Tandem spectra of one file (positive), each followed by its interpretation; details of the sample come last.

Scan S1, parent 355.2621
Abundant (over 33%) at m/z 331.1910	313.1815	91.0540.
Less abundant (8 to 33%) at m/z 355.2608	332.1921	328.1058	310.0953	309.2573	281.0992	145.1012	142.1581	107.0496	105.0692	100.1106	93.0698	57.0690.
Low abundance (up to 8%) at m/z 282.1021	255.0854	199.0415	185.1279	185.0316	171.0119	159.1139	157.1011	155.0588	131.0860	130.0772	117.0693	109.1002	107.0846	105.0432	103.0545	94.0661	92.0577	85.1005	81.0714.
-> Best ion formula, uncertain: C24H35O2+. May be an in-source fragment. Some main peaks are unassigned, so the spectrum may be mixed. Retention time: 8.7 min.

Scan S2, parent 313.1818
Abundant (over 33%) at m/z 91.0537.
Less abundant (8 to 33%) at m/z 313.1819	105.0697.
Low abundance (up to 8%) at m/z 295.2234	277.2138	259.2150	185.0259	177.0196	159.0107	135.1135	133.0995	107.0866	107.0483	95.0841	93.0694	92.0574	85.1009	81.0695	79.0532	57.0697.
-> Main product ions: 105.0697 C8H9+, 91.0537 C7H7+. Likely 4-undecylbenzenesulfonic acid, CCCCCCCCCCCc1ccc(S(=O)(=O)O)cc1 or a close isomer (C17H28O3S, [M+H]+). Likely class: Benzene and substituted derivatives. Retention time: 8.8 min.
Structure candidates for C17H28O3S [M+H]+, most likely first: 4-undecylbenzenesulfonic acid, CCCCCCCCCCCc1ccc(S(=O)(=O)O)cc1: 0.73 | not listed: 0.27

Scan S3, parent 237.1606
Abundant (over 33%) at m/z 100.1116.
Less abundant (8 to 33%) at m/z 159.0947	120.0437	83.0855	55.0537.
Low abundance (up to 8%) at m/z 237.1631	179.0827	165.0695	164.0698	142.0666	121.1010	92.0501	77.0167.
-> Tentatively Procaine, CCN(CC)CCOC(=O)c1ccc(N)cc1 (C13H20N2O2, [M+H]+). This scan alone may not settle the call. Retention time: 8.8 min.
Structure candidates for C13H20N2O2 [M+H]+, most likely first: Procaine, CCN(CC)CCOC(=O)c1ccc(N)cc1: 0.54 | not listed: 0.46

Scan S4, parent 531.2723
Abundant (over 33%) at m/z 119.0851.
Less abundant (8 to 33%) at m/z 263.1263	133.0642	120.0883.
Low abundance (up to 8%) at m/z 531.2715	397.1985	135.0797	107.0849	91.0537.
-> Tentative formulas, best first: C25H43N2O8S+ 0.09. Fragments with one fitting formula: 119.0851 C9H11+. Retention time: 8.8 min.

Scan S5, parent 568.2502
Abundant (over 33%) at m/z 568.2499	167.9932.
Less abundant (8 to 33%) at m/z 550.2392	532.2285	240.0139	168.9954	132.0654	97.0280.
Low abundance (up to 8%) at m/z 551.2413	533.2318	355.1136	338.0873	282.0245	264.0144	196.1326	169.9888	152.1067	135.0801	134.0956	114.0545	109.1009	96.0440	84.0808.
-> Tentative formulas, best first: C26H38N3O11+ 0.10. Losses from the precursor: H2O to 550.2392, 2 H2O to 532.2285. Fragments with one fitting formula: 132.0654 C5H10NO3+. Retention time: 8.9 min.

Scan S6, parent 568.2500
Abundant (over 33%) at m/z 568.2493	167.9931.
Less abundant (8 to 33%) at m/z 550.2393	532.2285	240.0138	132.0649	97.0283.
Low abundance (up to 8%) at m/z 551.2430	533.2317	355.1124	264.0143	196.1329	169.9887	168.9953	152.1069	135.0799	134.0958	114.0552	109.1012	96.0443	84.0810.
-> Tentative formulas, best first: C26H38N3O11+ 0.09. Losses from the precursor: H2O to 550.2393, 2 H2O to 532.2285. Fragments with one fitting formula: 132.0649 C5H10NO3+. Retention time: 8.9 min.

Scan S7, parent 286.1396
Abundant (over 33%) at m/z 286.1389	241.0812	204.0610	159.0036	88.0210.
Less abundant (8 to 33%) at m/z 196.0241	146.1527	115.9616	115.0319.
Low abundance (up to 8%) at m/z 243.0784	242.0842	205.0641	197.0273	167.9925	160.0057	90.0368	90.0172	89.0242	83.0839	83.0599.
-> Assigned ions: 204.0610 C7H14N3S2+, 159.0036 C5H7N2S2+, 88.0210 C3H6NS+. Ion C13H24N3S2+, likely [M+H]+ of C13H23N3S2; structure open. Retention time: 8.9 min.
Structure candidates for C13H23N3S2 [M+H]+, most likely first: CN(C)C(=S)C(=NC1CCCCC1)C(=S)N(C)C (in silico): 0.19 | not listed: 0.81

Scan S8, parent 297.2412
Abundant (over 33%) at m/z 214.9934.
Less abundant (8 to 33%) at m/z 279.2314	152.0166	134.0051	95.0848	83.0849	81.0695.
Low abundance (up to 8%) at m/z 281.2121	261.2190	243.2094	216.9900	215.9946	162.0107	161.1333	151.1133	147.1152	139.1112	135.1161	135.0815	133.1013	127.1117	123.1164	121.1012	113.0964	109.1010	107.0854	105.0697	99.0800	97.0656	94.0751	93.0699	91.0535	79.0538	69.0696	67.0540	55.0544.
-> Main product ions: 279.2314 C18H31O2+, 95.0848 C7H11+, 83.0849 C6H11+, 81.0695 C6H9+. Composition C18H33O3+; not identified further. Some main peaks are unassigned, so the spectrum may be mixed. Retention time: 8.9 min.

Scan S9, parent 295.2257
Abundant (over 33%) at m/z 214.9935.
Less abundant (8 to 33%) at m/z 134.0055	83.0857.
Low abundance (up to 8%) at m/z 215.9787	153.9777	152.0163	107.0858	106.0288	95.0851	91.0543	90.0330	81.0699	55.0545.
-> Best ion formula, uncertain: C18H31O3+. The call may need more than this one scan. Some main peaks are unassigned, so the spectrum may be mixed. Retention time: 8.9 min.

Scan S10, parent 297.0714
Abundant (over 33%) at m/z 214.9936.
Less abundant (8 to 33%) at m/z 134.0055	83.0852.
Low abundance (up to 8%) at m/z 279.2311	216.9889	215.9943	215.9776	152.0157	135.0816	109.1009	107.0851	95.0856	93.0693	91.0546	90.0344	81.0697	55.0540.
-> Main product ions: 214.9936 C7H7N2O2S2+, 134.0055 C7H4NS+. Tentatively N-cyclohexyl-1,3-benzothiazole-2-sulfonamide, O=S(=O)(NC1CCCCC1)c1nc2ccccc2s1 (C13H16N2O2S2, [M+H]+). Likely class: Benzothiazoles. Retention time: 8.9 min.
Structure candidates for C13H16N2O2S2 [M+H]+, most likely first: N-cyclohexyl-1,3-benzothiazole-2-sulfonamide, O=S(=O)(NC1CCCCC1)c1nc2ccccc2s1: 0.55 | not listed: 0.45

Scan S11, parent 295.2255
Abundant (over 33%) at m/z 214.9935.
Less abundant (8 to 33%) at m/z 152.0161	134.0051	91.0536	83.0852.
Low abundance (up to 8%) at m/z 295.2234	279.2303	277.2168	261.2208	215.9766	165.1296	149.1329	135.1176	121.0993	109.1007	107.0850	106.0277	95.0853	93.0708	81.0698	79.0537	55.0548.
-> Fragments with one fitting formula: 107.0850 C8H11+, 91.0536 C7H7+, 83.0852 C6H11+. Retention time: 8.9 min.

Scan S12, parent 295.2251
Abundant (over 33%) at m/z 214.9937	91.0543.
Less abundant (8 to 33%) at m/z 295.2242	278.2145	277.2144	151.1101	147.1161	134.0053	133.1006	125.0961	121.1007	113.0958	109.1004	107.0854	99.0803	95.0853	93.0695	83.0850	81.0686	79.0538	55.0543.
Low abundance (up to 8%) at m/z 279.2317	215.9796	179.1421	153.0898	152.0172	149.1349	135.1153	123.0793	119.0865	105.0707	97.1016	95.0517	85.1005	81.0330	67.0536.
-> Best ion formula, uncertain: C18H31O3+. This scan alone may not settle the call. Retention time: 8.9 min.

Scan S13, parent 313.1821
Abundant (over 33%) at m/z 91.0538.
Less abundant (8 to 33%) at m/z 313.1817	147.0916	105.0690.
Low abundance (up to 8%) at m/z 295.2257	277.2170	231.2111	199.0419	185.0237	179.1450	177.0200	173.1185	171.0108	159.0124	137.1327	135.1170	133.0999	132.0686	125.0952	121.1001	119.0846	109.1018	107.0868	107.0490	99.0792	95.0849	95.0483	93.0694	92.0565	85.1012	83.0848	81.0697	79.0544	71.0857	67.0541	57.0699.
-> Fragment formulas: 105.0690 C8H9+, 91.0538 C7H7+, 85.1012 C6H13+. Likely 4-undecylbenzenesulfonic acid, CCCCCCCCCCCc1ccc(S(=O)(=O)O)cc1 or a close isomer (C17H28O3S, [M+H]+). Retention time: 9.0 min.
Structure candidates for C17H28O3S [M+H]+, most likely first: 4-undecylbenzenesulfonic acid, CCCCCCCCCCCc1ccc(S(=O)(=O)O)cc1: 0.71 | not listed: 0.29

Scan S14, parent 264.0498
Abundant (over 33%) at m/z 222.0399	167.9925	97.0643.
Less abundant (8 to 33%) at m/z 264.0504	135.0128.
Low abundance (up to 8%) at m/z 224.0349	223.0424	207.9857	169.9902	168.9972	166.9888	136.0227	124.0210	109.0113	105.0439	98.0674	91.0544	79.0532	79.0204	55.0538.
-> Peaks explained: 222.0399 C11H12NS2+, 97.0643 C6H9O+. Ion C13H14NOS2+, likely [M+H]+ of C13H13NOS2; structure open. Likely class: Benzothiazoles. Retention time: 9.0 min.

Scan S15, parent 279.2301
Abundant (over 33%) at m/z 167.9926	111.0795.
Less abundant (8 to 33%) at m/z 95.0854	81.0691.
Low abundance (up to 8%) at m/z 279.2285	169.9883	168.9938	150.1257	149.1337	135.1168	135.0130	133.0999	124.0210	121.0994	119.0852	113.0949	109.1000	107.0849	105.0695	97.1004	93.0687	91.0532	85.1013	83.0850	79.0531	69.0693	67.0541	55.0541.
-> Best ion formula, uncertain: C18H31O2+. This ion alone may not settle the call. Some main peaks are unassigned, so the spectrum may be mixed. Retention time: 9.0 min.

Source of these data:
Source: Streptomyces sp. BRA-346
Instrument: ESI-qQTOF Impact II
Dose: 100 uM
Medium: A1 medium
Treatment: procaine
Title: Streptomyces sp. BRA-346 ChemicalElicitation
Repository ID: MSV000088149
